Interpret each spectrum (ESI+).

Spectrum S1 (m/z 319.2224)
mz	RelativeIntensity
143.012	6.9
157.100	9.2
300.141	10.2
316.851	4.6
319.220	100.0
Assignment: Tentative composition C18H32NaO3+. Another ion of the same compound would help confirm this. tR 4.6 min.

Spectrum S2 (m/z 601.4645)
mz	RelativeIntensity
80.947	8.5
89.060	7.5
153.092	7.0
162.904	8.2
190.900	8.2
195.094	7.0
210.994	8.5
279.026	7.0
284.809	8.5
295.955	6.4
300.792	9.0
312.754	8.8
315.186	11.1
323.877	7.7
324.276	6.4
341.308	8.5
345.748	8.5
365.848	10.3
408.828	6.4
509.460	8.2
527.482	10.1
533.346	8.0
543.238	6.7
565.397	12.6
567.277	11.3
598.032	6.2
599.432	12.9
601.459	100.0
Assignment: The ion is C32H66NaO8+. Another ion of the same compound would help confirm this. tR 6.0 min.

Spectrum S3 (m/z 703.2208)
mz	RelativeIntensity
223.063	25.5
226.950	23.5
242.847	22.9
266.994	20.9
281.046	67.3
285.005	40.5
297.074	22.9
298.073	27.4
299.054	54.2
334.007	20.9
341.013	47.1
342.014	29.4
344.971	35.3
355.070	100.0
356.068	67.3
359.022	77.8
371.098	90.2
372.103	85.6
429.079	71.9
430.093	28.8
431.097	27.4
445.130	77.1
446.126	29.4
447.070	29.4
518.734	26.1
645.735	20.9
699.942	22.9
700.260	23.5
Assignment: Reads as siloxane background ion. A better scan would help confirm this. Estimated probability 0.88. tR 6.1 min.

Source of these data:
Organism: Homo sapiens
MS platform: maXis
Study: DrugMetabolism
Accession: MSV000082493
